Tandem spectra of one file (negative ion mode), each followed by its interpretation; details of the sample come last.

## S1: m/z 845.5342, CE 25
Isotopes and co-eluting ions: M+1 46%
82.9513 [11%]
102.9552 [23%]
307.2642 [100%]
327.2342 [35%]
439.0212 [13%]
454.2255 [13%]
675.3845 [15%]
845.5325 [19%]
Tentative composition C48H78O10P-. Eluted at 6.8 min.

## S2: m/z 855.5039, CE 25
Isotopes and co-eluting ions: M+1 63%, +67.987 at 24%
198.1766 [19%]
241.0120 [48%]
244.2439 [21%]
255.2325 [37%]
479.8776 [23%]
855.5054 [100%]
Ion C45H76O13P-, likely [M-H]- of C45H77O13P; structure open. Class: Glycerophospholipids. (p = 0.81). Eluted at 6.4 min.
Peaks: m/z 241.0120 C6H10O8P- | m/z 255.2325 C16H31O2- | m/z 855.5054 C45H76O13P- (precursor)

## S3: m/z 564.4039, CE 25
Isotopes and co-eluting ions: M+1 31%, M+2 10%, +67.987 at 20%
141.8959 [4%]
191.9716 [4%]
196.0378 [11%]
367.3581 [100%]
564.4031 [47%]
Likely the lipid LPE 24:0 (C29H60NO7P, [M-H]-). (p = 0.81). Eluted at 6.9 min.
Peaks: m/z 196.0378 C5H11NO5P- | m/z 367.3581 C24H47O2- | m/z 564.4031 C29H59NO7P- (precursor)

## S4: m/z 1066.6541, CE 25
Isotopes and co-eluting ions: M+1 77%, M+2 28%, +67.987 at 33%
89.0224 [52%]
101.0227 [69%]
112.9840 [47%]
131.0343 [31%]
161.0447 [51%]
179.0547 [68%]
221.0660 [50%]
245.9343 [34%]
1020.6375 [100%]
Tentative composition C53H96NO20-. This scan alone may not settle the call. Eluted at 6.8 min.

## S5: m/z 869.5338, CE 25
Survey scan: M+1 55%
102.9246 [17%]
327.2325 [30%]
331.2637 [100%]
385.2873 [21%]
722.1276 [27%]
Tentative composition C50H78O10P-. Eluted at 6.4 min.
Peaks: m/z 327.2325 C22H31O2- | m/z 331.2637 C22H35O2- | m/z 385.2873 C22H42O3P-

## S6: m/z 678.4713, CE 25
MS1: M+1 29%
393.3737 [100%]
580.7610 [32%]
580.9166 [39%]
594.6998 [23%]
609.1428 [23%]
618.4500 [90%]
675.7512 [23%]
Tentative composition C35H69NO9P-. (p = 0.71). Eluted at 6.7 min.
Peaks: m/z 393.3737 C26H49O2- | m/z 618.4500 C33H65NO7P-

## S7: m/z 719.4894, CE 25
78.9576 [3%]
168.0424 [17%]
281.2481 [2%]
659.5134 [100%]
Tentative composition C38H72O10P-. This scan alone may not settle the call. The spectrum may be mixed. Eluted at 6.8 min.

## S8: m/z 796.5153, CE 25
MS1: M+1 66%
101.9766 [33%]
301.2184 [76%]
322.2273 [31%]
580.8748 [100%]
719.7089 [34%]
Tentative composition C43H75NO10P-. This scan alone may not settle the call. Some main peaks are unassigned, so the spectrum may be mixed. Eluted at 6.5 min.

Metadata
Acquired on: Thermo Q Exactive Orbitrap
Preparation in this study: Cell pellets extracted with methanol-chloroform, organic phase dried and reconstituted in 50% isopropanol/acetonitrile; reversed-phase C18 UPLC (CSH), Q Exactive Orbitrap, DDA, positive and negative modes.
Method: negative ion mode
Run type: pooled QC
Run details: sample source: Renal cancer cells (RCC4) Factor Value[Ion; material: Renal cancer cells (RCC4)
Data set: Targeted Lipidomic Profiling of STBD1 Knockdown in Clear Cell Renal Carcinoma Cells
